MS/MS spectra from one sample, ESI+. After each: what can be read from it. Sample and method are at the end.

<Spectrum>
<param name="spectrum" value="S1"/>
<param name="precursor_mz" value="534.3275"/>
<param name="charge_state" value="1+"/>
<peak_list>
  <Peak peak_mz="534.3271" y="391" annotation="C26H48NO10+ precursor"/>
  <Peak peak_mz="191.0468" y="24"/>
  <Peak peak_mz="151.1118" y="21"/>
  <Peak peak_mz="134.1047" y="31"/>
  <Peak peak_mz="133.1012" y="23"/>
  <Peak peak_mz="118.0864" y="999"/>
  <Peak peak_mz="111.0806" y="21"/>
  <Peak peak_mz="109.1013" y="26"/>
  <Peak peak_mz="107.0858" y="39"/>
  <Peak peak_mz="105.0699" y="38"/>
  <Peak peak_mz="98.9843" y="29"/>
  <Peak peak_mz="95.0860" y="62" annotation="C7H11+"/>
  <Peak peak_mz="95.0496" y="37"/>
  <Peak peak_mz="94.0736" y="151"/>
  <Peak peak_mz="93.0703" y="256" annotation="C7H9+"/>
  <Peak peak_mz="91.0548" y="40"/>
  <Peak peak_mz="82.0737" y="23"/>
  <Peak peak_mz="81.0704" y="59" annotation="C6H9+"/>
</peak_list>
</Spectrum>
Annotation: Ion formula C26H48NO10+; adduct and structure open. A better scan would help confirm this. Estimated probability 0.92. Retention 4.0 min.

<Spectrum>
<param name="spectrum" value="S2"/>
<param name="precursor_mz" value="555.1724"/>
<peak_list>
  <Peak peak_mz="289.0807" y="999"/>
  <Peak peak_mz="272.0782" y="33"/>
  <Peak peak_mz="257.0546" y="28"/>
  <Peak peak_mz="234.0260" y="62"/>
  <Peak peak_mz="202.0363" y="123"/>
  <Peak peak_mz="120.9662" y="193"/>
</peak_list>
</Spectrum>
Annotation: Tentative composition C25H31O14+. A better scan would help confirm this. Some main peaks are unassigned, so the spectrum may be mixed. Retention 4.0 min.

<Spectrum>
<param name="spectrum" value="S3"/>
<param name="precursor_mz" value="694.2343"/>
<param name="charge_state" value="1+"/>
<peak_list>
  <Peak peak_mz="634.8254" y="30"/>
  <Peak peak_mz="531.2780" y="26"/>
  <Peak peak_mz="507.9598" y="32"/>
  <Peak peak_mz="447.1116" y="158"/>
  <Peak peak_mz="311.0919" y="36"/>
  <Peak peak_mz="293.0814" y="68" annotation="C18H13O4+"/>
  <Peak peak_mz="273.0600" y="381" annotation="C11H13O8+"/>
  <Peak peak_mz="255.0019" y="27"/>
  <Peak peak_mz="213.0913" y="46" annotation="C14H13O2+"/>
  <Peak peak_mz="175.0600" y="999" annotation="C7H11O5+"/>
  <Peak peak_mz="167.1335" y="26"/>
  <Peak peak_mz="157.0496" y="819" annotation="C7H9O4+"/>
  <Peak peak_mz="147.0441" y="59" annotation="C9H7O2+"/>
  <Peak peak_mz="139.0389" y="631" annotation="C7H7O3+"/>
  <Peak peak_mz="129.0547" y="285" annotation="C6H9O3+"/>
  <Peak peak_mz="124.0400" y="28"/>
  <Peak peak_mz="121.0283" y="44" annotation="C7H5O2+"/>
  <Peak peak_mz="111.0443" y="207" annotation="C6H7O2+"/>
  <Peak peak_mz="93.0337" y="31"/>
</peak_list>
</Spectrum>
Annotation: C32H40NO16+; most likely C32H36O16 as [M+NH4]+. No structure assigned. Class: Organooxygen compounds. Estimated probability 0.86. Retention 4.0 min.

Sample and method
Organism or sample type: Paeonia
Acquired on: Orbitrap Fusion
Run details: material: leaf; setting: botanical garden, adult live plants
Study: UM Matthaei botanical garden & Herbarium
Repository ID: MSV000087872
